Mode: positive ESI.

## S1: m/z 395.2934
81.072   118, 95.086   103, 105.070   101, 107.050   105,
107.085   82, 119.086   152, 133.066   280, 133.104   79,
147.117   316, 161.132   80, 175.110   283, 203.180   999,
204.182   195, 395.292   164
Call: Tentative composition C27H39O2+. Observed at 755 s.
Fragment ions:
  395.292 precursor
  203.180 C15H23+
  175.110 C12H15O+
  161.132 C12H17+
  147.117 C11H15+
  133.066 C9H9O+
  119.086 C9H11+
  107.085 C8H11+
  107.050 C7H7O+
  105.070 C8H9+
  95.086 C7H11+
  81.072 C6H9+

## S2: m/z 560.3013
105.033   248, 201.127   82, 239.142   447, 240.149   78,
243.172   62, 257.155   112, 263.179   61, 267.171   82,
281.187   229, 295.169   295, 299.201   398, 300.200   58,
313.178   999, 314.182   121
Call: Formula candidates: C27H47NO9P+, score 0.09. Observed at 757 s.

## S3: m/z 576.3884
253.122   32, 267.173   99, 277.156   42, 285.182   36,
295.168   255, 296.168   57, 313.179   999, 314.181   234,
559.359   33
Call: Formula candidates: C28H54N3O9+, score 0.11. Observed at 793 s.

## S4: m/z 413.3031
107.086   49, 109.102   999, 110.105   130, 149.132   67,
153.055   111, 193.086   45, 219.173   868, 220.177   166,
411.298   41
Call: Tentative composition C27H41O3+. This scan alone may not settle the call. Observed at 798 s.
Candidates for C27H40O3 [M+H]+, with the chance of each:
  CCCCC=CC(C)=CC=CC(=O)OC1CCC2CC(=O)C(=C(C)C)CC2(C)C1C (in silico) (6%)
  CC=CCCC=CCCC=CC(=O)OC(=O)C=C(C)CCC=C(C)CCC=C(C)C (4%)
  none of these (90%)
Fragment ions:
  219.173 C15H23O+
  193.086 C11H13O3+
  153.055 C8H9O3+
  149.132 C11H17+
  109.102 C8H13+
  107.086 C8H11+

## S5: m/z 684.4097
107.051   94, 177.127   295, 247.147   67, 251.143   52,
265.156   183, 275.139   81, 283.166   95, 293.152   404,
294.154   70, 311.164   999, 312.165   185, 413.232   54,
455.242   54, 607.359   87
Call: Formula candidates: C39H58NO9+, score 0.17. Observed at 805 s.

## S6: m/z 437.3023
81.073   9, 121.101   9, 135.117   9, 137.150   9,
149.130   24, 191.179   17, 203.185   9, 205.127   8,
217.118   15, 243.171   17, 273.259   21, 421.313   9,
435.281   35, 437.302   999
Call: Tentative composition C27H42NaO3+. This scan alone may not settle the call. Observed at 815 s.

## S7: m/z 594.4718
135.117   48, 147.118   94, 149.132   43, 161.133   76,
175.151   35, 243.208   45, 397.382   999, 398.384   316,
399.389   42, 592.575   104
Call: [M+NH4]+ of C35H60O6; a weak lead is Daucosterol, CCC(CCC(C)C1CCC2C3CC=C4CC(OC5OC(CO)C(O)C(O)C5O)CCC4(C)C3CCC12C)C(C)C or something close to it. Likely class: Steroids and steroid derivatives. This scan alone may not settle the call. Observed at 818 s.
Candidates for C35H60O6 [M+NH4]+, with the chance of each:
  Daucosterol, CCC(CCC(C)C1CCC2C3CC=C4CC(OC5OC(CO)C(O)C(O)C5O)CCC4(C)C3CCC12C)C(C)C (52%)
  none of these (48%)
Fragment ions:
  397.382 C29H49+
  243.208 C18H27+
  161.133 C12H17+
  149.132 C11H17+
  147.118 C11H15+
  135.117 C10H15+

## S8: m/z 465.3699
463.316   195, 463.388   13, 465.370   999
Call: Composition C30H50NaO2+; not identified further. This ion alone may not settle the call. Observed at 826 s.

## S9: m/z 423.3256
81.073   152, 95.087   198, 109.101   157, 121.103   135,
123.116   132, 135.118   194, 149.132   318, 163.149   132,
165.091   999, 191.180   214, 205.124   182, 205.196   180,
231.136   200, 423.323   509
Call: Tentative composition C29H43O2+. Likely class: Prenol lipids. Observed at 829 s.
Candidates, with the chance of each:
  Vatiquinone, CC(C)=CCCC(C)=CCCC(C)=CCCC(C)(O)CCC1=C(C)C(=O)C(C)=C(C)C1=O as [M+H-H2O]+ (25%)
  CC(C)=CCCC(C)=CC=CC(C)=CCCC1(C)CCc2c(C)c(O)c(C)c(C)c2O1 as [M+H]+ (17%)
  none of these (58%)
Fragment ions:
  423.323 precursor
  231.136 C15H19O2+
  205.196 C15H25+
  205.124 C13H17O2+
  191.180 C14H23+
  165.091 C10H13O2+
  163.149 C12H19+
  149.132 C11H17+
  135.118 C10H15+
  123.116 C9H15+
  121.103 C9H13+
  109.101 C8H13+
  95.087 C7H11+

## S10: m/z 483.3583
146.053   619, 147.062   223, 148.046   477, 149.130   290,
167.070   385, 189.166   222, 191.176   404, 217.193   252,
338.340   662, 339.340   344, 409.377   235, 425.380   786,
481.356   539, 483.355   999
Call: No confident match or formula. Observed at 841 s.

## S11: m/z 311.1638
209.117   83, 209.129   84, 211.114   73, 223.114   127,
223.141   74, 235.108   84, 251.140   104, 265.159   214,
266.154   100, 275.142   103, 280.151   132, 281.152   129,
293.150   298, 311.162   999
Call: Composition C20H23O3+; not identified further. Observed at 843 s.

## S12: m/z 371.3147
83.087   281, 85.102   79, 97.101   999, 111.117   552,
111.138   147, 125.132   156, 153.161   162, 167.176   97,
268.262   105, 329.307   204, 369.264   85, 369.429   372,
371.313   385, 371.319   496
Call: Tentative composition C22H43O4+. Observed at 853 s.
Fragment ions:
  371.319 precursor
  371.313 precursor
  329.307 C20H41O3+ (loss of C2H2O)
  125.132 C9H17+
  111.117 C8H15+
  97.101 C7H13+
  85.102 C6H13+
  83.087 C6H11+

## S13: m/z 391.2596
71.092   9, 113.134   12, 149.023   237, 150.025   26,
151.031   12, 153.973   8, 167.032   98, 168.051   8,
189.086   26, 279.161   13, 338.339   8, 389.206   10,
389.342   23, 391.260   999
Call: Tentative composition C25H36NaO2+. This ion alone may not settle the call. Observed at 889 s.

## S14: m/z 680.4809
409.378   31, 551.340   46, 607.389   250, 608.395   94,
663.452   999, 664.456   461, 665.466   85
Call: [M+NH4]+ of C42H63O4P; best candidate, uncertain: Tris(2,4-di-tert-butylphenyl)phosphate, CC(C)(C)c1ccc(OP(=O)(Oc2ccc(C(C)(C)C)cc2C(C)(C)C)Oc2ccc(C(C)(C)C)cc2C(C)(C)C)c(C(C)(C)C)c1. Observed at 902 s.
Candidates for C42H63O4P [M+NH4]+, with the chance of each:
  Tris(2,4-di-tert-butylphenyl)phosphate, CC(C)(C)c1ccc(OP(=O)(Oc2ccc(C(C)(C)C)cc2C(C)(C)C)Oc2ccc(C(C)(C)C)cc2C(C)(C)C)c(C(C)(C)C)c1 (66%)
  none of these (34%)
Fragment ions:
  663.452 C42H64O4P+ (loss of NH3)
  607.389 C38H56O4P+ (loss of C4H11N)

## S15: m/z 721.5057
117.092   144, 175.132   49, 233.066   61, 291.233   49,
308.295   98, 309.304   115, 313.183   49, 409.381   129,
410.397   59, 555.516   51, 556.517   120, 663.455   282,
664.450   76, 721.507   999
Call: Low-mass fragments fit 117.092 C6H13O2+. Observed at 904 s.

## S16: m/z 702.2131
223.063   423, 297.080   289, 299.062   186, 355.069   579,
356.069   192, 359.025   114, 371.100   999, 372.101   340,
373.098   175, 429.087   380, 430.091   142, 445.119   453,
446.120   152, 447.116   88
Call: Reads as siloxane background ion. Observed at 921 s.

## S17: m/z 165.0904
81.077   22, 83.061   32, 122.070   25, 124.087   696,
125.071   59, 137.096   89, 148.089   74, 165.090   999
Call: Ion C10H13O2+, likely [M+H]+ of C10H12O2; structure open. This scan alone may not settle the call. Observed at 925 s.
Candidates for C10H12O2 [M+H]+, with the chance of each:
  Duroquinone, CC1=C(C)C(=O)C(C)=C(C)C1=O (29%)
  none of these (71%)
Fragment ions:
  165.090 precursor
  137.096 C9H13O+ (loss of CO)

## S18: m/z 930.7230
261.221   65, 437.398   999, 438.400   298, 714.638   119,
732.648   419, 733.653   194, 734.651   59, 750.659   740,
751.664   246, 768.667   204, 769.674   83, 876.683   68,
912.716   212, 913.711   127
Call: Mass differences fit H2O to 912.716, C6H10O5 to 768.667, C6H12O6 to 750.659. Observed at 934 s.

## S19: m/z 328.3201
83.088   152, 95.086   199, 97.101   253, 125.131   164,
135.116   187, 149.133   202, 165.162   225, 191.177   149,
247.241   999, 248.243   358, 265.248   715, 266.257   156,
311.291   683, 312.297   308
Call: Tentatively the lipid FA 18:1 ethyl ester (C20H38O2, [M+NH4]+). Observed at 934 s.
Fragment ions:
  311.291 C20H39O2+ (loss of NH3)
  247.241 C18H31+ (loss of C2H11NO2)
  165.162 C12H21+
  149.133 C11H17+
  135.116 C10H15+
  125.131 C9H17+
  97.101 C7H13+
  95.086 C7H11+

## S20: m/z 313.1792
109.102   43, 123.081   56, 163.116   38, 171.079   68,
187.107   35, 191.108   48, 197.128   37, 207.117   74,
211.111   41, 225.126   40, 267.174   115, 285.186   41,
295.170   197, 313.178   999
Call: Composition C20H25O3+; not identified further. This scan alone may not settle the call. Observed at 954 s.
Fragment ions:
  313.178 precursor
  295.170 C20H23O2+ (loss of H2O)
  285.186 C19H25O2+ (loss of CO)
  267.174 C19H23O+ (loss of CH2O2)
  225.126 C16H17O+ (loss of C4H8O2)
  211.111 C15H15O+
  207.117 C16H15+
  191.108 C12H15O2+
  171.079 C12H11O+
  123.081 C8H11O+
  109.102 C8H13+

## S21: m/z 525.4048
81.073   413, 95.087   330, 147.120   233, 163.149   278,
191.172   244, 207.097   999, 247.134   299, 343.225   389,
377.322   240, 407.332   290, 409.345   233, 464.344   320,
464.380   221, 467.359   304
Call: Composition C33H53N2O3+; not identified further. This ion alone may not settle the call. Observed at 984 s.
Fragment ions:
  467.359 C30H47N2O2+ (loss of C3H6O)
  407.332 C29H43O+
  377.322 C28H41+
  343.225 C22H31O3+
  247.134 C15H19O3+
  163.149 C12H19+
  95.087 C7H11+

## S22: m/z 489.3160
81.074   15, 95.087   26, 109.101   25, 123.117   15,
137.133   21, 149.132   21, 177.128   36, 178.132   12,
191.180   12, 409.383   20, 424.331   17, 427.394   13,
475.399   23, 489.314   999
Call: Low-mass fragments fit 137.133 C10H17+, 95.087 C7H11+. Observed at 993 s.

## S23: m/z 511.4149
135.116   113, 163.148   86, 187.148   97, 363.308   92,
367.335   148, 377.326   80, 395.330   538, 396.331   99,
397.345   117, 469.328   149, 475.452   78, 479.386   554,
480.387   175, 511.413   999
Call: Mass differences fit CH4O to 479.386. Observed at 1007 s.

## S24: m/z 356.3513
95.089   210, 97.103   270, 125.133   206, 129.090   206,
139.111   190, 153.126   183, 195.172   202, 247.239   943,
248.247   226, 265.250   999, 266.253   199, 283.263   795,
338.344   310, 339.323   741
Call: Composition C22H46NO2+; not identified further. Likely class: Fatty Acyls. Observed at 1009 s.
Fragment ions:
  339.323 C22H43O2+ (loss of NH3)
  338.344 C22H44NO+ (loss of H2O)
  283.263 C18H35O2+ (loss of C4H11N)
  195.172 C13H23O+
  153.126 C10H17O+
  139.111 C9H15O+
  129.090 C7H13O2+
  125.133 C9H17+
  97.103 C7H13+

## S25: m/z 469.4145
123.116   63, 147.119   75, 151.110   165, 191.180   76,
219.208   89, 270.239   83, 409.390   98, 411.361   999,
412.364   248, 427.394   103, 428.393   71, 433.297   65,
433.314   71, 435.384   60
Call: Tentative composition C31H53N2O+. This ion alone may not settle the call. Observed at 1016 s.
Fragment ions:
  428.393 C29H50NO+ (loss of C2H3N)
  427.394 C30H51O+ (loss of CH2N2)
  411.361 C29H47O+ (loss of C2H6N2)
  219.208 C16H27+
  191.180 C14H23+
  151.110 C10H15O+
  123.116 C9H15+

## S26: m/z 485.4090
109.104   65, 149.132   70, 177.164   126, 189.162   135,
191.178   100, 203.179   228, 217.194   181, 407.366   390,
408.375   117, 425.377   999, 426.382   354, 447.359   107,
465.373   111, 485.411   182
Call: Formula candidates: C31H53N2O2+, score 0.32. Observed at 1024 s.

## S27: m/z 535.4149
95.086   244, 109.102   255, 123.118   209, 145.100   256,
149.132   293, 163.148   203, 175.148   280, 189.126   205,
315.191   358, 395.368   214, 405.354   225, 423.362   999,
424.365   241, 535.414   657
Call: Low-mass fragments fit 163.148 C12H19+, 123.118 C9H15+, 109.102 C8H13+, 95.086 C7H11+. Formula candidates: C36H55O3+, score 0.50. Observed at 1028 s.

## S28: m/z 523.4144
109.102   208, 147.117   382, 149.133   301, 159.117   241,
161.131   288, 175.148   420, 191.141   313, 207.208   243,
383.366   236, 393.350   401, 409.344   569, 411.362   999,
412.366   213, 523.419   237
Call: Formula candidates: C35H55O3+, score 0.58. Under C35H55O3+: fragment formulas: 411.362 C29H47O+, 409.344 C29H45O+, 393.350 C29H45+, 383.366 C28H47+, 207.208 C15H27+, 191.141 C13H19O+, 175.148 C13H19+, 161.131 C12H17+, 159.117 C12H15+, 149.133 C11H17+, 147.117 C11H15+, 109.102 C8H13+. Observed at 1054 s.

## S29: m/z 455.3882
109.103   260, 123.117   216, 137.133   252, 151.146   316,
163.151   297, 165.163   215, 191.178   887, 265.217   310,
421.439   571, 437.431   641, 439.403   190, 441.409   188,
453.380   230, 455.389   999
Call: Tentative composition C31H51O2+. Some main peaks are unassigned, so the spectrum may be mixed. Observed at 1056 s.

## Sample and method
MS platform: Maxis II q-TOF
Preparation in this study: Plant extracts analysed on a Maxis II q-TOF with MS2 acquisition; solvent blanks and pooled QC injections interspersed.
Run details: run type: pooled QC
Dataset: Various plant parts
MassIVE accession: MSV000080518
